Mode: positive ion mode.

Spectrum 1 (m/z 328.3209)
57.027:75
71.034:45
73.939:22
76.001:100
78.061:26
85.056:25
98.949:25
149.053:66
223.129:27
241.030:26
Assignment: Best ion formula, uncertain: C20H42NO2+. Much of the strong signal is not assigned to this ion. Observed at 1272 s.

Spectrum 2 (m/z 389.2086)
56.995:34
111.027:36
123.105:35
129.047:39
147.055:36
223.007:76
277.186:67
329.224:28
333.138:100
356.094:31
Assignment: Best ion formula, uncertain: C24H30NaO3+. Another ion of the same compound would help confirm this. Much of the strong signal is not assigned to this ion. Observed at 1271 s.

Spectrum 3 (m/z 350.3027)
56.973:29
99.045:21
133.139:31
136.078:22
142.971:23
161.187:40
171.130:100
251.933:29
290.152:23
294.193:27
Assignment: Best ion formula, uncertain: C20H41NNaO2+. Another ion of the same compound would help confirm this. Observed at 1271 s.

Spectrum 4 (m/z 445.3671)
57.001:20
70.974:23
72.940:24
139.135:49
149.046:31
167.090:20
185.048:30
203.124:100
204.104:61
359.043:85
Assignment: No annotation. Observed at 1273 s.

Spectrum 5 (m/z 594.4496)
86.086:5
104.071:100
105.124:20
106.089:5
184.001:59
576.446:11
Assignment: Composition C31H65NO7P+; not identified further. Class: Glycerophospholipids. A better scan would help confirm this. (p = 0.98). Observed at 1262 s.
Annotated peaks: m/z 104.071 C4H10NO2+

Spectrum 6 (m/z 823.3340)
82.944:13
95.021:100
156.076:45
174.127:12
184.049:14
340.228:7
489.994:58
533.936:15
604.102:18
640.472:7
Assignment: No annotation. Observed at 1264 s.

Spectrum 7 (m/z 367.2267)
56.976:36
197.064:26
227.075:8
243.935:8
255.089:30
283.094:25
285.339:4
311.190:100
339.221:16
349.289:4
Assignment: Composition C24H31O3+; not identified further. A better scan would help confirm this. Much of the strong signal is not assigned to this ion. Observed at 1266 s.

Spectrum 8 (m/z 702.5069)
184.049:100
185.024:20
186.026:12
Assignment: Probably PC 30:2, C38H72NO8P, as [M+H]+. (p = 0.74). Observed at 1262 s.
Annotated peaks: m/z 185.024 C7H8NO3P+•

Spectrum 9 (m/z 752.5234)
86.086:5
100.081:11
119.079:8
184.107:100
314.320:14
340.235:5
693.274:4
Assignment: Best ion formula, uncertain: C42H75NO8P+. A better scan would help confirm this. Much of the strong signal is not assigned to this ion. Observed at 1269 s.

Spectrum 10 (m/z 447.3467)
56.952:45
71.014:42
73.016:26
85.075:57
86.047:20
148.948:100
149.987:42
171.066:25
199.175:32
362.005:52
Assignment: Best ion formula, uncertain: C28H47O4+. A better scan would help confirm this. Much of the strong signal is not assigned to this ion. Observed at 1272 s.

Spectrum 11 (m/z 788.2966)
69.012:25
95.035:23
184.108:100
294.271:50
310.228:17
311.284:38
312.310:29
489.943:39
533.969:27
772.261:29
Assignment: No annotation. Observed at 1261 s.

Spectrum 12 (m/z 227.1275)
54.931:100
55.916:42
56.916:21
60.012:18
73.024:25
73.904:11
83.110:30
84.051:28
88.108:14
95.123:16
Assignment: Composition C12H19O4+; not identified further. A better scan would help confirm this. Much of the strong signal is not assigned to this ion. Observed at 1269 s.

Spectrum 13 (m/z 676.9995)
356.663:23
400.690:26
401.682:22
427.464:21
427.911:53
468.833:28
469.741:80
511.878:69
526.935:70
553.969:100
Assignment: Reads as inorganic or metal-containing ion. (p = 0.65). Observed at 1271 s.

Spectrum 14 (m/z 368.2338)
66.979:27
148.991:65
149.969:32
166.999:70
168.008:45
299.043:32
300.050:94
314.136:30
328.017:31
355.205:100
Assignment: Reads as siloxane background ion. A better scan would help confirm this. (p = 0.93). Observed at 1270 s.

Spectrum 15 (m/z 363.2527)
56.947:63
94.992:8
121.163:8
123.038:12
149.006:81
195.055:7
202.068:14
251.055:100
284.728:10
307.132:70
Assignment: Best ion formula, uncertain: C22H35O4+. Much of the strong signal is not assigned to this ion. Observed at 1265 s.

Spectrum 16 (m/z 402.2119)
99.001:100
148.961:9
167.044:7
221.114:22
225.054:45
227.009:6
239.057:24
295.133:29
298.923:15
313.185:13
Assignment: Reads as siloxane background ion. A better scan would help confirm this. (p = 0.93). Observed at 1264 s.

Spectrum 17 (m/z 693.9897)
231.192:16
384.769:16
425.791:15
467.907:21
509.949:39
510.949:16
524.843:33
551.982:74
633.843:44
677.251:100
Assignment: Reads as inorganic or metal-containing ion. (p = 0.65). Observed at 1271 s.

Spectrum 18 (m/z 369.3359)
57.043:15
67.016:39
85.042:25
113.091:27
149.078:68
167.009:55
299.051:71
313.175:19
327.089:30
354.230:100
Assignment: Reads as siloxane background ion. A better scan would help confirm this. (p = 0.93). Observed at 1270 s.

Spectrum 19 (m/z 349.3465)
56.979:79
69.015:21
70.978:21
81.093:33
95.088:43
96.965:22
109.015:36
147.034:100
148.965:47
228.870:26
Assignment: Unassigned. Observed at 1264 s.

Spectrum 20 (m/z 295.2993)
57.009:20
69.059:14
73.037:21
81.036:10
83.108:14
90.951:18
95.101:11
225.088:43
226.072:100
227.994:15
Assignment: Best ion formula, uncertain: C20H39O+. A better scan would help confirm this. Much of the strong signal is not assigned to this ion. Observed at 1272 s.

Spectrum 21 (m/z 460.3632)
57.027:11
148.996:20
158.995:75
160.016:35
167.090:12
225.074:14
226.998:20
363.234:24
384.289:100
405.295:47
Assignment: Composition C25H50NO6+; not identified further. A better scan would help confirm this. Observed at 1266 s.

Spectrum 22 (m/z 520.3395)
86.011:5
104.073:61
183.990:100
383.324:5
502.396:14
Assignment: Composition C26H51NO7P+; not identified further. A better scan would help confirm this. Much of the strong signal is not assigned to this ion. Observed at 1270 s.

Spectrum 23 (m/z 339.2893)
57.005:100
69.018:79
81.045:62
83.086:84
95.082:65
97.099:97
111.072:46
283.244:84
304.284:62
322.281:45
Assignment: Best ion formula, uncertain: C21H39O3+. This spectrum alone may not be enough to confirm it. Much of the strong signal is not assigned to this ion. Observed at 1261 s.

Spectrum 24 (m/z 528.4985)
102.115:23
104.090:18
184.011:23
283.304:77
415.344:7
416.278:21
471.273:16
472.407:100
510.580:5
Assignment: Best ion formula, uncertain: C32H66NO4+. Much of the strong signal is not assigned to this ion. Observed at 1265 s.

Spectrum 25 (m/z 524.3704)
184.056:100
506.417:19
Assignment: Best ion formula, uncertain: C26H55NO7P+. A better scan would help confirm this. Observed at 1273 s.

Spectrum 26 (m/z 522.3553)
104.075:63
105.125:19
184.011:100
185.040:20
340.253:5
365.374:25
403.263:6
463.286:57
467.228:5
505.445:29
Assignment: Best ion formula, uncertain: C26H53NO7P+. A better scan would help confirm this. Observed at 1270 s.

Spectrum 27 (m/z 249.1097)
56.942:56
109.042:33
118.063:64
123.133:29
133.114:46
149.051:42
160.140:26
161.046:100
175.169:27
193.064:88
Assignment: Composition C12H18NaO4+; not identified further. Another ion of the same compound would help confirm this. Much of the strong signal is not assigned to this ion. Observed at 1267 s.

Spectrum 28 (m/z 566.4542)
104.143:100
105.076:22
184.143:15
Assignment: Composition C30H65NO6P+; not identified further. A better scan would help confirm this. Much of the strong signal is not assigned to this ion. Observed at 1264 s.

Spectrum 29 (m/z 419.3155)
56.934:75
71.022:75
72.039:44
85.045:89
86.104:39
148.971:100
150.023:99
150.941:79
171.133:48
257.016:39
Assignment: Best ion formula, uncertain: C26H43O4+. Much of the strong signal is not assigned to this ion. Observed at 1266 s.

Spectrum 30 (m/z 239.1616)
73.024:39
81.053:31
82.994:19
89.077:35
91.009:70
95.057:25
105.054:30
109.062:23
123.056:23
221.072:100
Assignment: Unassigned. Observed at 1262 s.

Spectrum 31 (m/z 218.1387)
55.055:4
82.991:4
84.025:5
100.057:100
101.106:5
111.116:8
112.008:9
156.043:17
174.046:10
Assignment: Best ion formula, uncertain: C10H20NO4+. Much of the strong signal is not assigned to this ion. Observed at 1267 s.

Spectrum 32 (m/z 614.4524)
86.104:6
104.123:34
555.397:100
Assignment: Composition C32H66NNaO6P+; not identified further. A better scan would help confirm this. Observed at 1262 s.

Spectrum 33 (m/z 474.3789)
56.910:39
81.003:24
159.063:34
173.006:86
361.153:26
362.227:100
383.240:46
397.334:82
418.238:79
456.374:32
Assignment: Composition C26H52NO6+; not identified further. A better scan would help confirm this. Much of the strong signal is not assigned to this ion. Observed at 1273 s.

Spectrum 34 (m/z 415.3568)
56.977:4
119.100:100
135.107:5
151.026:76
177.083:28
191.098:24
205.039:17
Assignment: Composition C28H47O2+; not identified further. A better scan would help confirm this. Much of the strong signal is not assigned to this ion. Observed at 1270 s.

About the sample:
Species: Homo sapiens
Instrument: Orbitrap Eclipse
Method: MS/MS in quadrupole linear ion trap
Material: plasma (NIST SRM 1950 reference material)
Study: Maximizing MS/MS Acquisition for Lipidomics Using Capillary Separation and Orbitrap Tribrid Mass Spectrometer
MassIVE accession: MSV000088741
